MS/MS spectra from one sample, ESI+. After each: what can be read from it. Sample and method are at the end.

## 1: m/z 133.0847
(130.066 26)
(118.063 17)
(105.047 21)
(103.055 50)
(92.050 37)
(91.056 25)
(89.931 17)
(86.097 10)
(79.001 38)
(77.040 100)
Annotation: No confident formula. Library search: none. Retention 541 s.

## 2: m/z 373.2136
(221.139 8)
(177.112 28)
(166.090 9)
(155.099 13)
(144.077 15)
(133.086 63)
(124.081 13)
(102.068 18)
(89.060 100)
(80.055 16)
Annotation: Probably not a sample metabolite as such: magnesium adduct ion, MgC17H35NO4S+. (p = 0.54). Retention 540 s.

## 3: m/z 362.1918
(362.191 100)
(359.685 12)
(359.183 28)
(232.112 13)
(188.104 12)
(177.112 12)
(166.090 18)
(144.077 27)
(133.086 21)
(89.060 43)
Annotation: Small ions: 89.060 C4H9O2+. No confident formula. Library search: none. Retention 525 s.

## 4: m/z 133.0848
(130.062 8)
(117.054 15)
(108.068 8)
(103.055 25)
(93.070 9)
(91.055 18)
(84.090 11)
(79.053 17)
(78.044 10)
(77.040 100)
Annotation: Neutral losses: 3 H2O to 79.053. Small ions: 117.054 C5H9O3+. Formula candidates: C6H13O3+, score 0.31. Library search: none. Retention 501 s.

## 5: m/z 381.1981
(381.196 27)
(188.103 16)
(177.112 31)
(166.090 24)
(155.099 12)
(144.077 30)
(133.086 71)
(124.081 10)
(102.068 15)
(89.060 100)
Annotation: Small ions: 89.060 C4H9O2+. No confident formula. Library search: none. Retention 548 s.

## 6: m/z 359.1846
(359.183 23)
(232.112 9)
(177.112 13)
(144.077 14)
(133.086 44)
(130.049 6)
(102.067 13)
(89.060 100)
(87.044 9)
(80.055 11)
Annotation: Small ions: 89.060 C4H9O2+, 87.044 C4H7O2+. No confident formula. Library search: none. Retention 522 s.

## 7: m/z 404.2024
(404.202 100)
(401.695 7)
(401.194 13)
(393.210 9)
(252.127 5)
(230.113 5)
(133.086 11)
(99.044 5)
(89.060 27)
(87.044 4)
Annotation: Small ions: 89.060 C4H9O2+, 87.044 C4H7O2+. No confident formula. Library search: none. Retention 530 s.

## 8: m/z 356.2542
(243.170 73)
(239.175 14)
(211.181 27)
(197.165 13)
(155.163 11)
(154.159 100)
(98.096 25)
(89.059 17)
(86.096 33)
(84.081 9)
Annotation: Small ions: 154.159 C10H20N+, 98.096 C6H12N+, 89.059 C4H9O2+, 86.096 C5H12N+, 84.081 C5H10N+. Formula candidates: C18H34N3O4+, score 0.13. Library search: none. Retention 532 s.

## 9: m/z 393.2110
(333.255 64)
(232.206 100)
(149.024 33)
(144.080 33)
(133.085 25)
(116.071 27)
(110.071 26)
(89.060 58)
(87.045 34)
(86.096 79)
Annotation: Small ions: 116.071 C5H10NO2+, 89.060 C4H9O2+, 87.045 C4H7O2+, 86.096 C5H12N+. No confident formula. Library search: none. Retention 505 s.

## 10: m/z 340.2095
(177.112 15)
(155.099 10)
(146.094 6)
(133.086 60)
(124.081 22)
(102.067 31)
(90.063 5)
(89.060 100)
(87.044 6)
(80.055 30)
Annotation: Small ions: 89.060 C4H9O2+, 87.044 C4H7O2+. Formula candidates: C18H30NO5+, score 0.17. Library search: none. Retention 523 s.

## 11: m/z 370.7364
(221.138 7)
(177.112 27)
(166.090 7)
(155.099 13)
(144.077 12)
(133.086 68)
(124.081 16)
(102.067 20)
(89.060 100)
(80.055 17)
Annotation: Small ions: 89.060 C4H9O2+. No confident formula. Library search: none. Retention 546 s.

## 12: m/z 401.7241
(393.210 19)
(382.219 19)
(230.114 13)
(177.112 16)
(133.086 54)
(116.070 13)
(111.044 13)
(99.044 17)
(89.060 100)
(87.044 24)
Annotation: Small ions: 116.070 C5H10NO2+, 89.060 C4H9O2+, 87.044 C4H7O2+. No confident formula. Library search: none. Retention 531 s.

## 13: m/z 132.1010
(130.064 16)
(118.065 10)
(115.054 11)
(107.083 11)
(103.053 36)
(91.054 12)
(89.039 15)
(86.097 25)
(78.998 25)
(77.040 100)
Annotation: Likely formula C6H13NO2 ([M+H]+, ion C6H14NO2+). Much of the strong signal is not assigned to this ion. Retention 507 s.

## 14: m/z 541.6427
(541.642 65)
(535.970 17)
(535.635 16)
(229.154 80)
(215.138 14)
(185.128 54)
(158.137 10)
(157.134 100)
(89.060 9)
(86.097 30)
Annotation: Small ions: 89.060 C4H9O2+, 86.097 C5H12N+. No confident formula. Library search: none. Retention 510 s.

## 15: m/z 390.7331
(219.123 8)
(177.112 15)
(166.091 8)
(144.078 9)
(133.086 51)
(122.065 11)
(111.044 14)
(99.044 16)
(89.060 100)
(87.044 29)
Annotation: Small ions: 89.060 C4H9O2+, 87.044 C4H7O2+. No confident formula. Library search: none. Retention 537 s.

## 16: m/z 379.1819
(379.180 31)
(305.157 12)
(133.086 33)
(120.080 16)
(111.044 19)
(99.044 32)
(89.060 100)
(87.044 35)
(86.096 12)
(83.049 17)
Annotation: Small ions: 89.060 C4H9O2+, 87.044 C4H7O2+, 86.096 C5H12N+. No confident formula. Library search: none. Retention 506 s.

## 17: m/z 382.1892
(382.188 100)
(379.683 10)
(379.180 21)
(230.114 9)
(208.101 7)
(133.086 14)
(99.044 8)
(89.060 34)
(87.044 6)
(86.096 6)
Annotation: Small ions: 89.060 C4H9O2+, 87.044 C4H7O2+, 86.096 C5H12N+. No confident formula. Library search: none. Retention 510 s.

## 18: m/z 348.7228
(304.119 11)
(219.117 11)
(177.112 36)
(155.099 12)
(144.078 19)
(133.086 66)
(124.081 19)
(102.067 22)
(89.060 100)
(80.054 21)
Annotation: Small ions: 89.060 C4H9O2+. No confident formula. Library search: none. Retention 527 s.

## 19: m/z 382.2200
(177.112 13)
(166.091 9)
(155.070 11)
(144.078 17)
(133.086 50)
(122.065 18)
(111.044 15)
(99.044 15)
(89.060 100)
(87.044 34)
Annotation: Small ions: 89.060 C4H9O2+, 87.044 C4H7O2+. Formula candidates: C20H32NO6+, score 0.31. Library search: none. Retention 529 s.

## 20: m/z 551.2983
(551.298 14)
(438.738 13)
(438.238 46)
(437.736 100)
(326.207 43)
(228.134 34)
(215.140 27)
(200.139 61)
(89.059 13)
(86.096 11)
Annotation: Small ions: 89.059 C4H9O2+, 86.096 C5H12N+. No confident formula. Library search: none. Retention 538 s.

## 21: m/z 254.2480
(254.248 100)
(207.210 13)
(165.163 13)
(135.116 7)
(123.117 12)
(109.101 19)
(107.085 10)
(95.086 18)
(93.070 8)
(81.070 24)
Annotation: Tentative composition C16H32NO+. (p = 0.59). Retention 546 s.
Annotated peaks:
- m/z 81.070 C6H9+
- m/z 93.070 C7H9+
- m/z 95.086 C7H11+
- m/z 107.085 C8H11+
- m/z 109.101 C8H13+
- m/z 123.117 C9H15+
- m/z 135.116 C10H15+
- m/z 165.163 C12H21+
- m/z 207.210 C15H27+
- m/z 254.248 C16H32NO+ (precursor)

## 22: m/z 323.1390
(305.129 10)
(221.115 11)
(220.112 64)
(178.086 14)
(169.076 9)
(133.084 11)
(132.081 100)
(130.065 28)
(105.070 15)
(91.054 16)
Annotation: Likely formula C19H18N2O3 ([M+H]+, ion C19H19N2O3+). (p = 0.88). Retention 533 s.
Annotated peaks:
- m/z 91.054 C7H7+
- m/z 105.070 C8H9+
- m/z 130.065 C9H8N+
- m/z 132.081 C9H10N+
- m/z 169.076 C11H9N2+
- m/z 178.086 C10H12NO2+
- m/z 220.112 C16H14N+
- m/z 305.129 C19H17N2O2+
Candidates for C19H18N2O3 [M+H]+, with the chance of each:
- O=C(CNC(Cc1ccccc1)C(=O)O)c1c[nH]c2ccccc12 (in silico): 19%
- not listed: 81%

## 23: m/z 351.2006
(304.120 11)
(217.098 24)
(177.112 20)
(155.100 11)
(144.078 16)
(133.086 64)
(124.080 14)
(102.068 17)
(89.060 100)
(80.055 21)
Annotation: Small ions: 89.060 C4H9O2+. No confident formula. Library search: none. Retention 518 s.

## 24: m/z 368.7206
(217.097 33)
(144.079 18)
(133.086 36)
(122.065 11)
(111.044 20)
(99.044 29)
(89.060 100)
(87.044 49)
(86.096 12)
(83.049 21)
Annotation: Small ions: 89.060 C4H9O2+, 87.044 C4H7O2+, 86.096 C5H12N+. No confident formula. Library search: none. Retention 511 s.

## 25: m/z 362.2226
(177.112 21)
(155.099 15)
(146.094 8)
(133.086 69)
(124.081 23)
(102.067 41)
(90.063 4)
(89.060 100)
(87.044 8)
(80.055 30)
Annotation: Small ions: 89.060 C4H9O2+, 87.044 C4H7O2+. No confident formula. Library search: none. Retention 539 s.

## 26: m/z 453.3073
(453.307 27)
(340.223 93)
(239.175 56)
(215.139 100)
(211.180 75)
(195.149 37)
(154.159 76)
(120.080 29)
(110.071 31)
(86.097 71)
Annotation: Likely formula C23H40N4O5 ([M+H]+, ion C23H41N4O5+). (p = 0.72). Retention 521 s.
Annotated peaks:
- m/z 86.097 C5H12N+
- m/z 110.071 C5H8N3+
- m/z 120.080 C8H10N+
- m/z 154.159 C10H20N+
- m/z 195.149 C11H19N2O+
- m/z 211.180 C12H23N2O+
- m/z 215.139 C10H19N2O3+
- m/z 239.175 C13H23N2O2+
- m/z 340.223 C17H30N3O4+
- m/z 453.307 C23H41N4O5+ (precursor)

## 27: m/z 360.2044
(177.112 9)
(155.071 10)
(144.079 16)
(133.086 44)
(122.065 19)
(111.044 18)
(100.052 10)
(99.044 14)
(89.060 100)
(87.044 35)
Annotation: Small ions: 89.060 C4H9O2+, 87.044 C4H7O2+. No confident formula. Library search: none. Retention 503 s.

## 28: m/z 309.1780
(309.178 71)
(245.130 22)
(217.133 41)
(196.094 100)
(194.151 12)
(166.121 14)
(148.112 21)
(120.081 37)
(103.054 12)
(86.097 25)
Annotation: Tentative composition C16H25N2O4+. (p = 0.51). Retention 533 s.
Annotated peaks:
- m/z 86.097 C5H12N+
- m/z 103.054 C8H7+
- m/z 120.081 C8H10N+
- m/z 148.112 C10H14N+
- m/z 166.121 C10H16NO+
- m/z 217.133 C13H17N2O+
- m/z 245.130 C14H17N2O2+
- m/z 309.178 C16H25N2O4+ (precursor)

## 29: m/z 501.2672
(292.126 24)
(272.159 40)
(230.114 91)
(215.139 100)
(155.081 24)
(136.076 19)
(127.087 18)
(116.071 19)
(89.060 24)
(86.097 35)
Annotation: Small ions: 116.071 C5H10NO2+, 89.060 C4H9O2+, 86.097 C5H12N+. No confident formula. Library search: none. Retention 538 s.

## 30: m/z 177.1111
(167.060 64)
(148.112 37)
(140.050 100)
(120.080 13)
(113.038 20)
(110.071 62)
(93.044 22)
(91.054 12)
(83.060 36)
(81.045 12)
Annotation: Small ions: 83.060 C4H7N2+. No confident formula. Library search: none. Retention 522 s.

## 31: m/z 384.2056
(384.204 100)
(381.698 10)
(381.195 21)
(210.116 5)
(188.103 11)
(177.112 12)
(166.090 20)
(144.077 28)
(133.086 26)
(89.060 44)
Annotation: Small ions: 89.060 C4H9O2+. No confident formula. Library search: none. Retention 547 s.

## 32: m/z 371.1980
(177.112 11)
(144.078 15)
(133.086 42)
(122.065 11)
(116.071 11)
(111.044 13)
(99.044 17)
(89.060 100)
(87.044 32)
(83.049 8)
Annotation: Small ions: 116.071 C5H10NO2+, 89.060 C4H9O2+, 87.044 C4H7O2+. Formula candidates: C18H31N2O4S+, score 0.18. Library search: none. Retention 504 s.

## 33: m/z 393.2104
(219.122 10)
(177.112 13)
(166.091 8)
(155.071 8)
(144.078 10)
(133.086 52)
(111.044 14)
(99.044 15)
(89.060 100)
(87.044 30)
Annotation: Small ions: 89.060 C4H9O2+, 87.044 C4H7O2+. No confident formula. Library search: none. Retention 540 s.

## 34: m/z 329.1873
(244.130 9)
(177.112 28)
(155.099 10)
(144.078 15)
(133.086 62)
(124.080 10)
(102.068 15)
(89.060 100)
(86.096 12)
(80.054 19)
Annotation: Small ions: 89.060 C4H9O2+, 86.096 C5H12N+. No confident formula. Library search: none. Retention 499 s.

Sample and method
Sample origin: Xenorhabdus eapokensis
Instrument: impact
Method: UPLC-ESI-qTOF Impact II, positive mode
Extract: n-butanol extract of XAD-16 resin
Material: bacterial culture extract
Dataset: Xenorhabdus eapokensis
Accession: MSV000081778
